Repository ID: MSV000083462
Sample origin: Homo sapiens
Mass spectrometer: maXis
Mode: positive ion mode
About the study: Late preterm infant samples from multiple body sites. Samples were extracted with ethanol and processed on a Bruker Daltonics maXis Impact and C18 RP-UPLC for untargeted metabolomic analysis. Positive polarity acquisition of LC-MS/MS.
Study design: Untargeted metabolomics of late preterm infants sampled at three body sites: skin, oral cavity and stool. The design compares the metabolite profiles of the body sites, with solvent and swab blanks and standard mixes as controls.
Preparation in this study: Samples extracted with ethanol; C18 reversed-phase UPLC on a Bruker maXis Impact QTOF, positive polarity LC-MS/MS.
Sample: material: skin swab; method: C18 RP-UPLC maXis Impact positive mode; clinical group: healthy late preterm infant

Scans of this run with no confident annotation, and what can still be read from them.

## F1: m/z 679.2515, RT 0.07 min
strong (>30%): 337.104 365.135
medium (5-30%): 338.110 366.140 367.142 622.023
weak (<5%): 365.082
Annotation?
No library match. Candidate ion formulas, none certain: C40H39O10+ 0.12.

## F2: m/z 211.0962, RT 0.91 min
strong (>30%): 105.034 [C7H5O+ benzoyl] 149.058 [C9H9O2+ (piece *CCOC(=O)c1ccccc1)] 151.041
medium (5-30%): 77.041 91.053 [C7H7+] 106.037 112.039 150.061 165.052 167.068
What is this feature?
Likely 2-(2-Hydroxyethoxy)ethyl benzoate, O=C(OCCOCCO)c1ccccc1 (C11H14O4, [M+H]+). This scan alone may not settle the call. (p = 0.73).
Candidates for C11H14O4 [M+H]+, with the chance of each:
- 2-(2-Hydroxyethoxy)ethyl benzoate, O=C(OCCOCCO)c1ccccc1 0.73
- not listed 0.27

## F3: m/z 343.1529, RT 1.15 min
strong (>30%): 105.033 [C7H5O+] 163.075 [C10H11O2+] 183.099
medium (5-30%): 149.060 [C9H9O2+] 164.079 181.083
weak (<5%): 184.105
What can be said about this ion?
[M+H]+ of C20H22O5; a weak lead is Di(propylene glycol) dibenzoate, CC(COCC(C)OC(=O)c1ccccc1)OC(=O)c1ccccc1 or something close to it. (p = 0.62).
Candidates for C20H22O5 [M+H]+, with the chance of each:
- Di(propylene glycol) dibenzoate, CC(COCC(C)OC(=O)c1ccccc1)OC(=O)c1ccccc1 0.31
- 2-(2-benzoyloxypropoxy)propyl benzoate, CC(COC(=O)c1ccccc1)OCC(C)OC(=O)c1ccccc1 0.20
- 3-(3-benzoyloxypropoxy)propyl benzoate, O=C(OCCCOCCCOC(=O)c1ccccc1)c1ccccc1 0.10
- 3-(2-benzoyloxypropoxy)propyl benzoate, CC(COCCCOC(=O)c1ccccc1)OC(=O)c1ccccc1 0.04
- not listed 0.35

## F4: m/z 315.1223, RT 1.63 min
strong (>30%): 149.060 [C9H9O2+]
medium (5-30%): 105.034 [C7H5O+] 150.063 159.064 [C7H11O4+] 216.124
Best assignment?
Tentatively Diethylene glycol dibenzoate, O=C(OCCOCCOC(=O)c1ccccc1)c1ccccc1 (C18H18O5, [M+H]+). (p = 0.55).
Candidates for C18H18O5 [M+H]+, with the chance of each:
- Diethylene glycol dibenzoate, O=C(OCCOCCOC(=O)c1ccccc1)c1ccccc1 0.55
- not listed 0.45

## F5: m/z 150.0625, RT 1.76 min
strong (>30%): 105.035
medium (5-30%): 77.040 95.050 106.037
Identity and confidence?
Ion formula C9H9O2+; adduct and structure open. The selected precursor is its M+1 isotope peak. (p = 0.96)

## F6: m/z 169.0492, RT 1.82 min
strong (>30%): 111.008 [C5H3O3+ (loss of C3H6O)] 126.031 141.054 [C7H9O3+ (loss of CO)]
medium (5-30%): 68.999 [C3HO2+] 98.038 112.009 124.015
weak (<5%): 84.961
Identity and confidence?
Tentatively 2,6-Dimethoxyquinone, COC1=CC(=O)C=C(OC)C1=O (C8H8O4, [M+H]+). (p = 0.60).
Candidates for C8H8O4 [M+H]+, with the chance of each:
- 2,6-Dimethoxyquinone, COC1=CC(=O)C=C(OC)C1=O 0.60
- 2,5-Dimethoxy-1,4-benzoquinone, COC1=CC(=O)C(OC)=CC1=O 0.14
- 4,5-dimethoxycyclohexa-3,5-diene-1,2-dione, COC1=CC(=O)C(=O)C=C1OC 0.05
- 3,5-dimethoxycyclohexa-3,5-diene-1,2-dione, COC1=CC(=O)C(=O)C(OC)=C1 0.04
- not listed 0.17

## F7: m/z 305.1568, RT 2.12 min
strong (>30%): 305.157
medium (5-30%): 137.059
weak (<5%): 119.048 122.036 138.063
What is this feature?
Likely Hexaethylene glycol, OCCOCCOCCOCCOCCOCCO (C12H26O7, [M+Na]+). Another ion of the same compound would help confirm this. (p = 0.80)

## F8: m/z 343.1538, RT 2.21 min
strong (>30%): 105.034 [C7H5O+] 153.054 [C8H9O3+] 163.076 [C10H11O2+] 185.080 [C9H13O4+]
medium (5-30%): 106.037 154.059 158.994 164.080 181.047 185.048 235.046
What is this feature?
Tentatively Di(propylene glycol) dibenzoate, CC(COCC(C)OC(=O)c1ccccc1)OC(=O)c1ccccc1 (C20H22O5, [M+H]+). (p = 0.58).
Candidates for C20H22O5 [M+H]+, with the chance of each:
- Di(propylene glycol) dibenzoate, CC(COCC(C)OC(=O)c1ccccc1)OC(=O)c1ccccc1 0.58
- 2-(2-benzoyloxypropoxy)propyl benzoate, CC(COC(=O)c1ccccc1)OCC(C)OC(=O)c1ccccc1 0.11
- 3-(3-benzoyloxypropoxy)propyl benzoate, O=C(OCCCOCCCOC(=O)c1ccccc1)c1ccccc1 0.10
- 2-(1-benzoyloxypropan-2-yloxy)propyl benzoate, CC(COC(=O)c1ccccc1)OC(C)COC(=O)c1ccccc1 0.09
- not listed 0.12

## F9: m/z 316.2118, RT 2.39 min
strong (>30%): 149.059 [C9H9O2+]
medium (5-30%): 102.092 [C5H12NO+] 105.034 [C7H5O+] 123.116 [C9H15+] 150.062 316.211 [precursor]
Which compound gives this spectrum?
C16H30NO5+; most likely C16H29NO5 as [M+H]+. No structure assigned. This scan alone may not settle the call. (p = 0.83).
Candidates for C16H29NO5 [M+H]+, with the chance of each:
- COC(=O)CCC(=O)OCCN1C(C)(C)CC(O)CC1(C)C 0.09
- CC1(C)CC(OC(=O)CCCC(=O)O)CC(C)(C)N1CCO (in silico) 0.03
- not listed 0.88

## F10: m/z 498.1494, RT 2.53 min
strong (>30%): 153.054 185.080
medium (5-30%): 133.049 [C5H9O4+] 170.058 186.082 194.057 197.080 209.079 227.091 259.066 [C11H15O5S+] 263.089 317.087
weak (<5%): 105.036 [C4H9OS+] 268.070 337.104 403.091
Identity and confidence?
Best ion formula, uncertain: C19H29N3NaO9S+. Another ion of the same compound would help confirm this. (p = 0.87)

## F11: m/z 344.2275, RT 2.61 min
strong (>30%): 89.060 [C4H9O2+ (piece *CCOCCO)] 105.033 [C7H5O+] 133.085 [C6H13O3+ (piece *CCOCCOCCO)] 163.075 [C10H11O2+] 177.111 [C8H17O4+ (piece *CCOCCOCCOCCO)]
medium (5-30%): 134.090 149.059 [C9H9O2+] 153.055 [C8H9O3+] 164.078 185.077 239.150 [C10H23O6+ (piece *OCCOCCOCCOCCOCCO)] 327.204 [C14H31O8+ (loss of NH3)]
weak (<5%): 107.067
What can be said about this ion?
Likely heptaethylene glycol, OCCOCCOCCOCCOCCOCCOCCO (C14H30O8, [M+NH4]+). (p = 0.88).
Candidates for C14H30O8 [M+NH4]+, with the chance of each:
- heptaethylene glycol, OCCOCCOCCOCCOCCOCCOCCO 0.88
- not listed 0.12

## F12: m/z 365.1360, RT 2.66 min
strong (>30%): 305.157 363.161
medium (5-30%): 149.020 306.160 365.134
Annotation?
Best ion formula, uncertain: C20H22NaO5+. Another ion of the same compound would help confirm this. Much of the strong signal is not assigned to this ion.

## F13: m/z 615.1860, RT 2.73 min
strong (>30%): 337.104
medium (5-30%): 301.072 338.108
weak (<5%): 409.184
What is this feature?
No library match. Candidate ion formulas, none certain: C34H31O11+ 0.15.

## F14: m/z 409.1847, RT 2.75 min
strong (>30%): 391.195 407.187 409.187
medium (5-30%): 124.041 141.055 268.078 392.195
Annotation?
Best ion formula, uncertain: C19H30NaO8+. This scan alone may not settle the call. Much of the strong signal is not assigned to this ion.

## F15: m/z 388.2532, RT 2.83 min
strong (>30%): 89.060 [C4H9O2+ (piece *CCOCCO)] 133.086 [C6H13O3+ (piece *CCOCCOCCO)] 177.112 [C8H17O4+ (piece *CCOCCOCCOCCO)]
medium (5-30%): 134.088 327.202 [C14H31O8+ (piece *OCCOCCOCCOCCOCCOCCOCCO)] 371.226 [C16H35O9+ (loss of NH3)]
What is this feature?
Likely Octaethylene glycol, OCCOCCOCCOCCOCCOCCOCCOCCO (C16H34O9, [M+NH4]+). Likely class: Organooxygen compounds. (p = 0.89).
Candidates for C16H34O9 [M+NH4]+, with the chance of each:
- Octaethylene glycol, OCCOCCOCCOCCOCCOCCOCCOCCO 0.89
- not listed 0.11

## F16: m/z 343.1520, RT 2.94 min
strong (>30%): 105.034 [C7H5O+] 163.075 [C10H11O2+]
medium (5-30%): 106.039 125.057 151.075 [C9H11O2+] 181.048 [C9H9O4+] 182.052 341.197
weak (<5%): 174.069 285.057
What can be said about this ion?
Tentatively Di(propylene glycol) dibenzoate, CC(COCC(C)OC(=O)c1ccccc1)OC(=O)c1ccccc1 (C20H22O5, [M+H]+). (p = 0.58).
Candidates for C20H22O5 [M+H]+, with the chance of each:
- Di(propylene glycol) dibenzoate, CC(COCC(C)OC(=O)c1ccccc1)OC(=O)c1ccccc1 0.58
- 2-(2-benzoyloxypropoxy)propyl benzoate, CC(COC(=O)c1ccccc1)OCC(C)OC(=O)c1ccccc1 0.11
- 3-(3-benzoyloxypropoxy)propyl benzoate, O=C(OCCCOCCCOC(=O)c1ccccc1)c1ccccc1 0.10
- 2-(1-benzoyloxypropan-2-yloxy)propyl benzoate, CC(COC(=O)c1ccccc1)OC(C)COC(=O)c1ccccc1 0.09
- not listed 0.12

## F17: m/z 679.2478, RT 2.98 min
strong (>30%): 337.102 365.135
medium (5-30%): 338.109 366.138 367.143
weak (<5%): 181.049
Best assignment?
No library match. Candidate ion formulas, none certain: C29H43O18+ 0.31.

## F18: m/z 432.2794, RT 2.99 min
strong (>30%): 89.060 [C4H9O2+ (piece *CCOCCO)] 133.086 [C6H13O3+ (piece *CCOCCOCCO)] 177.110 [C8H17O4+ (piece *CCOCCOCCOCCO)]
medium (5-30%): 134.088 231.056 371.230 [C16H35O9+ (piece *OCCOCCOCCOCCOCCOCCOCCOCCO)] 415.254 [C18H39O10+ (loss of NH3)]
weak (<5%): 87.044 [C4H7O2+] 249.069
What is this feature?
Likely Nonaethylene glycol, OCCOCCOCCOCCOCCOCCOCCOCCOCCO (C18H38O10, [M+NH4]+). (p = 0.87).
Candidates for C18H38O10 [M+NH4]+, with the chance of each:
- Nonaethylene glycol, OCCOCCOCCOCCOCCOCCOCCOCCOCCO 0.87
- not listed 0.13

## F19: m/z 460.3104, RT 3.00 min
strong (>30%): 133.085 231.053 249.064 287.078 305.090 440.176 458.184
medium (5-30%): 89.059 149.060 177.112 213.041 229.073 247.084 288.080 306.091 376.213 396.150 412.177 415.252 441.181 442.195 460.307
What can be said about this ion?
Best ion formula, uncertain: C20H46NO10+. This scan alone may not settle the call. Much of the strong signal is not assigned to this ion.

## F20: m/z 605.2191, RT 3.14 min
strong (>30%): 605.219
medium (5-30%): 249.111
weak (<5%): 167.072 [C9H11O3+] 219.104 [C13H15O3+] 250.114 251.117 293.134 320.104 337.101 [C9H21O13+] 365.136 [C20H22NaO5+] 397.119 415.139 443.167 [C22H28NaO8+] 477.144 [C23H25O11+] 495.153 496.156 521.181 521.689 537.167 590.198 602.209 602.711
Identity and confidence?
[M+Na]+ of C28H38O13; a weak lead is COc1cc(C2c3c(cc(OC)c(OC)c3O)CC(CO)C2COC2OC(CO)C(O)C(O)C2O)cc(OC)c1O or something close to it. (p = 0.52).
Candidates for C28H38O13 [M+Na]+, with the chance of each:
- Lyoniresinol 9'-glucoside, COc1cc(C2c3c(cc(OC)c(O)c3OC)CC(CO)C2COC2OC(CO)C(O)C(O)C2O)cc(OC)c1O 0.30
- Lyoniresinol 9-glucoside, COc1cc(C2c3c(cc(OC)c(O)c3OC)CC(COC3OC(CO)C(O)C(O)C3O)C2CO)cc(OC)c1O 0.13
- COc1cc(C2c3c(cc(OC)c(OC)c3O)CC(CO)C2COC2OC(CO)C(O)C(O)C2O)cc(OC)c1O 0.08
- COc1cc(C2c3cc(OC)c(OC4OC(CO)C(O)C(O)C4O)c(OC)c3CC(CO)C2CO)cc(OC)c1O 0.08
- not listed 0.41

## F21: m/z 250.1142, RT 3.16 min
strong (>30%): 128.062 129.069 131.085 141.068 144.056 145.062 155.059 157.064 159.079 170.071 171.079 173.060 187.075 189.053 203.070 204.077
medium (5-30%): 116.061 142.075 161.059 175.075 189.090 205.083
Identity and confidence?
Best ion formula, uncertain: C14H17O4+. The selected precursor is its M+1 isotope peak. (p = 0.68)

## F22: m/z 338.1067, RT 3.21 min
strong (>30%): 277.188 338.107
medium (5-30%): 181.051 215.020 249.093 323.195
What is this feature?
Best ion formula, uncertain: C18H18NaO5+. The selected precursor is its M+1 isotope peak.
